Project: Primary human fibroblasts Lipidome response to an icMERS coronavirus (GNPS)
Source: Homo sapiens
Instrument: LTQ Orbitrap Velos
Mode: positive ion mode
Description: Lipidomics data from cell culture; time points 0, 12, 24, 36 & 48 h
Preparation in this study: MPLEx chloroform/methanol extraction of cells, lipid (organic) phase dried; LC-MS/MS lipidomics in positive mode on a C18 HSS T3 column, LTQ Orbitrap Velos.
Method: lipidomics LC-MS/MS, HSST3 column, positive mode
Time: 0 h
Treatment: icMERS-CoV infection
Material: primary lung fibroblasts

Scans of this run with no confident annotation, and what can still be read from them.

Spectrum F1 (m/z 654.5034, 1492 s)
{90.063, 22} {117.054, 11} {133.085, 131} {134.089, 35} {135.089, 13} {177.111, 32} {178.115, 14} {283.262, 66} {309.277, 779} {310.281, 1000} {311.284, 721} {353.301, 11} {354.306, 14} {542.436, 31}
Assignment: Reads as inorganic or metal-containing ion. This scan alone may not settle the call. (p = 0.78)

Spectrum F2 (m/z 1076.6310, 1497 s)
{101.060, 385}(C5H9O2+) {111.044, 143}(C6H7O2+) {115.075, 131}(C6H11O2+) {169.085, 165}(C9H13O3+) {183.101, 63}(C10H15O3+) {187.096, 225}(C9H15O4+) {227.127, 103}(C12H19O4+) {241.143, 210}(C13H21O4+) {241.216, 1000}(C15H29O2+) {287.148, 239}(C14H23O6+) {301.164, 208}(C15H25O6+) {373.184, 80}(C18H29O8+) {427.304, 330}(C24H43O6+) {487.253, 62}(C24H39O10+)
Assignment: Tentative composition C54H94NO20+. (p = 0.51)

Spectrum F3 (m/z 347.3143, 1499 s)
{95.086, 62}(C7H11+) {97.101, 96}(C7H13+) {99.117, 33} {107.070, 153}(C4H11O3+) {109.101, 74}(C8H13+) {111.117, 57}(C8H15+) {121.101, 28} {123.117, 70}(C9H15+) {133.085, 775} {136.075, 39} {137.096, 29} {151.096, 1000}(C6H15O4+) {165.091, 79} {249.101, 60}
Assignment: Tentatively 2-[2-(2-tetradecoxyethoxy)ethoxy]ethanol, CCCCCCCCCCCCCCOCCOCCOCCO or a related isomer (C20H42O4, [M+H]+). (p = 0.68).
Candidates for C20H42O4 [M+H]+, with the chance of each: 2-[2-(2-tetradecoxyethoxy)ethoxy]ethanol, CCCCCCCCCCCCCCOCCOCCOCCO: 0.68; none of these: 0.32

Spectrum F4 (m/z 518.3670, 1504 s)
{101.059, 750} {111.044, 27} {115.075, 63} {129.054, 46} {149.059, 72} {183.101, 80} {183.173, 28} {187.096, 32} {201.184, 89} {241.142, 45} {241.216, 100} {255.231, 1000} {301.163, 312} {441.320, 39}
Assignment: Ranked ion formulas (unconfirmed): C27H52NO8+, score 0.85. Assuming C27H52NO8+: peaks explained: 301.163 C15H25O6+, 255.231 C16H31O2+, 241.216 C15H29O2+, 241.142 C13H21O4+, 201.184 C12H25O2+, 183.101 C10H15O3+, 149.059 C9H9O2+, 129.054 C6H9O3+, 115.075 C6H11O2+, 101.059 C5H9O2+.

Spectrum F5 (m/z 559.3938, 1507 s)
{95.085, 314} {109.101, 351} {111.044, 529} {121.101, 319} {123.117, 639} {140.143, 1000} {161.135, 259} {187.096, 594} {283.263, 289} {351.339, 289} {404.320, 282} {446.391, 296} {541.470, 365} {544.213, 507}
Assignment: Fragments with one fitting formula: 140.143 C9H18N+, 123.117 C9H15+, 121.101 C9H13+, 111.044 C6H7O2+, 109.101 C8H13+, 95.085 C7H11+.

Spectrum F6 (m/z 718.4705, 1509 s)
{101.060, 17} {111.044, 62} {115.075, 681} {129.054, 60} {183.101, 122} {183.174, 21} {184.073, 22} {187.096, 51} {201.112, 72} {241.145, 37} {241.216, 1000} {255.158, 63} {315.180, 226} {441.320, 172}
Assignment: Ranked ion formulas (unconfirmed): C37H68NO12+, score 0.71. The first would be C37H64O12 as [M+NH4]+. Assuming C37H68NO12+: assigned ions: 441.320 C25H45O6+, 315.180 C16H27O6+, 255.158 C14H23O4+, 241.216 C15H29O2+, 201.112 C10H17O4+, 187.096 C9H15O4+, 183.101 C10H15O3+, 129.054 C6H9O3+, 115.075 C6H11O2+, 111.044 C6H7O2+.

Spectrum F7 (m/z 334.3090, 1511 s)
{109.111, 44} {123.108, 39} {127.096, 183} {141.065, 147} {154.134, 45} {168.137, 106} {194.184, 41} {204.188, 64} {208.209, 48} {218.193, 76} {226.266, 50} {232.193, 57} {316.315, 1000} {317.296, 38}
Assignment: The ion is C22H40NO+. This scan alone may not settle the call. Some main peaks are unassigned, so the spectrum may be mixed.

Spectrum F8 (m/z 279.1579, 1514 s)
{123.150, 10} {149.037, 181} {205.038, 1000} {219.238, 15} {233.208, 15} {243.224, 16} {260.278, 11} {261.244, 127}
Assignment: The ion is C16H23O4+. This scan alone may not settle the call. Some main peaks are unassigned, so the spectrum may be mixed.

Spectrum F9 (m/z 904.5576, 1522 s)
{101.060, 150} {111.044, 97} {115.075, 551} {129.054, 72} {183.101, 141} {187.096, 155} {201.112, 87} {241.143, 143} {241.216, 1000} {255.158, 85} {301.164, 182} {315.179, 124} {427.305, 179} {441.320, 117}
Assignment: Fragments with one fitting formula: 129.054 C6H9O3+, 115.075 C6H11O2+, 111.044 C6H7O2+, 101.060 C5H9O2+.

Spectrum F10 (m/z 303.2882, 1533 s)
{107.070, 1000}(C4H11O3+) {135.080, 41} {135.116, 37} {137.132, 42}(C10H17+) {149.059, 85} {149.133, 33} {177.090, 83} {191.106, 29} {201.127, 73} {212.164, 28} {219.138, 44} {257.224, 38} {277.186, 30} {285.220, 87}
Assignment: Tentative composition C18H39O3+. (p = 0.81).
Candidates for C18H38O3 [M+H]+, with the chance of each: 5-butoxyperoxy-5-butyldecane, CCCCCC(CCCC)(CCCC)OOOCCCC: 0.13; 2-(2-tetradecan-7-yloxyethoxy)ethanol, CCCCCCCC(CCCCCC)OCCOCCO: 0.06; none of these: 0.81

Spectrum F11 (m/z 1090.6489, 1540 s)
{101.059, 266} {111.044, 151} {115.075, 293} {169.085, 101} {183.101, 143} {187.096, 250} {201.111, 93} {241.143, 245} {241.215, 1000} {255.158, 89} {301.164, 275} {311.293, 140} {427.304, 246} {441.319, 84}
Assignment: Fragments with one fitting formula: 115.075 C6H11O2+, 111.044 C6H7O2+, 101.059 C5H9O2+.

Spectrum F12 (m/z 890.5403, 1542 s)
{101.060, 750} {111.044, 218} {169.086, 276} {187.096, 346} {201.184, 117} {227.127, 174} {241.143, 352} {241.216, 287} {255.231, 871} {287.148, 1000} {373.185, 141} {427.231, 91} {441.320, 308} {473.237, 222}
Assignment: Fragments with one fitting formula: 111.044 C6H7O2+, 101.060 C5H9O2+.

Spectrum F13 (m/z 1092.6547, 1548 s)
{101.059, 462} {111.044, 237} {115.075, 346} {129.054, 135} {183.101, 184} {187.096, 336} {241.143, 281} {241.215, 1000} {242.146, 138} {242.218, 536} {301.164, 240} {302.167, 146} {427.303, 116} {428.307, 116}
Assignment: Fragments with one fitting formula: 129.054 C6H9O3+, 115.075 C6H11O2+, 111.044 C6H7O2+, 101.059 C5H9O2+.

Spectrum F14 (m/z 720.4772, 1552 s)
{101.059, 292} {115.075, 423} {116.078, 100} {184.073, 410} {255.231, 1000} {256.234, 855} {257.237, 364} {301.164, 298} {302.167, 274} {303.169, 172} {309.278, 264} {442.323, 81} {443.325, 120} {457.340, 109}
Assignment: Fragments with one fitting formula: 115.075 C6H11O2+, 101.059 C5H9O2+.

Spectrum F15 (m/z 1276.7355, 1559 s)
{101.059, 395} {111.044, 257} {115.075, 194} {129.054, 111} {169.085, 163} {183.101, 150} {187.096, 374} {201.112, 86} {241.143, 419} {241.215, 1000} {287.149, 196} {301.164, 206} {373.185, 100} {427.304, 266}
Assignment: Fragments with one fitting formula: 115.075 C6H11O2+, 111.044 C6H7O2+, 101.059 C5H9O2+.

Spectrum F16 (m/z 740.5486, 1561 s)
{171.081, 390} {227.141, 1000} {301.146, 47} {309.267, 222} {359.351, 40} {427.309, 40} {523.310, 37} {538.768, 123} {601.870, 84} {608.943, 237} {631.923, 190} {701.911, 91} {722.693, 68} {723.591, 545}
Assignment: The ion is C38H78NO12+. This scan alone may not settle the call.

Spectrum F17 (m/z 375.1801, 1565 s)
{105.070, 163}(C8H9+) {120.081, 771}(C8H10N+) {121.088, 409}(C8H11N+•) {123.080, 36}(C8H11O+) {133.076, 80}(C8H9N2+) {148.075, 56}(C9H10NO+) {149.059, 31} {226.097, 61}(C13H12N3O+) {227.081, 51}(C13H11N2O2+) {245.091, 30} {254.092, 281}(C14H12N3O2+) {256.107, 69}(C14H14N3O2+) {357.170, 67}(C22H21N4O+ (loss of H2O)) {375.180, 1000}(precursor)
Assignment: Likely formula C22H22N4O2 ([M+H]+, ion C22H23N4O2+). (p = 0.94).
Candidates for C22H22N4O2 [M+H]+, with the chance of each: 4,6-bis[(2,4-dimethylphenyl)diazenyl]benzene-1,3-diol, Cc1ccc(N=Nc2cc(N=Nc3ccc(C)cc3C)c(O)cc2O)c(C)c1: 0.10; Cc1ccc(NN=c2ccc(=O)c(=NNc3ccc(C)cc3C)c2=O)c(C)c1: 0.10; none of these: 0.80

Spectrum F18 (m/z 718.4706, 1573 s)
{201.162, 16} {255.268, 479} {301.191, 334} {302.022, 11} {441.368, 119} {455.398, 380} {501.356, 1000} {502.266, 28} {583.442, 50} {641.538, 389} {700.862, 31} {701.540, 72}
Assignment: Tentative composition C37H68NO12+. This scan alone may not settle the call. Some main peaks are unassigned, so the spectrum may be mixed.

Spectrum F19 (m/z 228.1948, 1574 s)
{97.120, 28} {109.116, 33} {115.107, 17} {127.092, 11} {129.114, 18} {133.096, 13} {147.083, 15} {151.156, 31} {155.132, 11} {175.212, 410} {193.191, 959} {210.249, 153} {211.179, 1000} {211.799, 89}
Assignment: Tentative composition C13H26NO2+. This scan alone may not settle the call. Some main peaks are unassigned, so the spectrum may be mixed.

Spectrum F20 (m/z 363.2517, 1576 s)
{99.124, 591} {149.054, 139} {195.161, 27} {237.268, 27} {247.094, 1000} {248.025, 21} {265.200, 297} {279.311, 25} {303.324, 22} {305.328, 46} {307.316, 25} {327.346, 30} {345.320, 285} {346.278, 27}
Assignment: Tentative composition C22H35O4+. Some main peaks are unassigned, so the spectrum may be mixed.

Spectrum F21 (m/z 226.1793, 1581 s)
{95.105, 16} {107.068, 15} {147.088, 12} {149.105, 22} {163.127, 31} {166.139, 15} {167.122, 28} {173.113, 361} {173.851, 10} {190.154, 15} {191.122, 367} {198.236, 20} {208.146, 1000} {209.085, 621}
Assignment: Tentative composition C13H24NO2+. Some main peaks are unassigned, so the spectrum may be mixed.

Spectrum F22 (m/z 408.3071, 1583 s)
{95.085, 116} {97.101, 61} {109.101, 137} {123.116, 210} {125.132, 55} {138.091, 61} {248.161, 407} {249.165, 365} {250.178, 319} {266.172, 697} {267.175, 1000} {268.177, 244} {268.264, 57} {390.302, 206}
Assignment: Fragments with one fitting formula: 138.091 C8H12NO+, 125.132 C9H17+, 123.116 C9H15+, 109.101 C8H13+, 97.101 C7H13+, 95.085 C7H11+.

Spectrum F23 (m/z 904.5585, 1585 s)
{101.059, 576}(C5H9O2+) {111.044, 165}(C6H7O2+) {115.075, 184}(C6H11O2+) {129.054, 109}(C6H9O3+) {183.101, 191}(C10H15O3+) {187.096, 322}(C9H15O4+) {201.111, 111}(C10H17O4+) {201.184, 106}(C12H25O2+) {241.143, 400}(C13H21O4+) {255.158, 125}(C14H23O4+) {255.231, 1000}(C16H31O2+) {287.148, 355}(C14H23O6+) {301.164, 313}(C15H25O6+) {441.320, 162}(C25H45O6+)
Assignment: Tentative composition C46H82NO16+. (p = 0.63)

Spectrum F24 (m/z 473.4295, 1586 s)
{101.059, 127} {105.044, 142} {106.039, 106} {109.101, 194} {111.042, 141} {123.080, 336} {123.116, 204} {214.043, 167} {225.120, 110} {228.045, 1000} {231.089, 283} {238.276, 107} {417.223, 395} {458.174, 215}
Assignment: Fragments with one fitting formula: 123.116 C9H15+, 123.080 C8H11O+, 109.101 C8H13+, 105.044 C6H5N2+.

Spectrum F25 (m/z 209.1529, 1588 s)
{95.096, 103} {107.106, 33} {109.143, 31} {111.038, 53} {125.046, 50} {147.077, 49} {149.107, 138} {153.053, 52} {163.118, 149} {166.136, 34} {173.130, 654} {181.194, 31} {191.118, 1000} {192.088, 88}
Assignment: The ion is C13H21O2+. This scan alone may not settle the call. Some main peaks are unassigned, so the spectrum may be mixed.

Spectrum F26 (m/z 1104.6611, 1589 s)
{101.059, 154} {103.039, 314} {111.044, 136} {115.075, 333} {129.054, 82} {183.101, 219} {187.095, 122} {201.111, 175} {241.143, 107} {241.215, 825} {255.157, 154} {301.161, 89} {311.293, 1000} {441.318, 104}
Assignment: Fragments with one fitting formula: 129.054 C6H9O3+, 115.075 C6H11O2+, 111.044 C6H7O2+, 103.039 C4H7O3+, 101.059 C5H9O2+.

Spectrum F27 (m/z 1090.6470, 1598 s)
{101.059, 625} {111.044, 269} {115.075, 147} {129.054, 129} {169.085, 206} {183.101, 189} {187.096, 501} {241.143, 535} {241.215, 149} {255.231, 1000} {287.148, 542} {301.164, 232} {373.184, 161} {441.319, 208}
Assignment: Fragments with one fitting formula: 129.054 C6H9O3+, 115.075 C6H11O2+, 111.044 C6H7O2+, 101.059 C5H9O2+.

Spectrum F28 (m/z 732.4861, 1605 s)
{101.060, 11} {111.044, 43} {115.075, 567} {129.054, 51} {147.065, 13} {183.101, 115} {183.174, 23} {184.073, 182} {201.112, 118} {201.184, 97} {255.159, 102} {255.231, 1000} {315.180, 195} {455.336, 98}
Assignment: Ranked ion formulas (unconfirmed): C38H70NO12+, score 0.73. Assuming C38H70NO12+: main product ions: 455.336 C26H47O6+, 315.180 C16H27O6+, 255.231 C16H31O2+, 255.159 C14H23O4+, 201.184 C12H25O2+, 201.112 C10H17O4+, 183.101 C10H15O3+, 129.054 C6H9O3+, 115.075 C6H11O2+, 111.044 C6H7O2+.

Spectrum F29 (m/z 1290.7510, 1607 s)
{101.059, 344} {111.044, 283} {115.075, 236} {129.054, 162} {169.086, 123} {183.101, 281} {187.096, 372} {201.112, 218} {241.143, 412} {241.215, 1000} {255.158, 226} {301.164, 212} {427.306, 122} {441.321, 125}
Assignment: Fragments with one fitting formula: 129.054 C6H9O3+, 115.075 C6H11O2+, 111.044 C6H7O2+, 101.059 C5H9O2+.
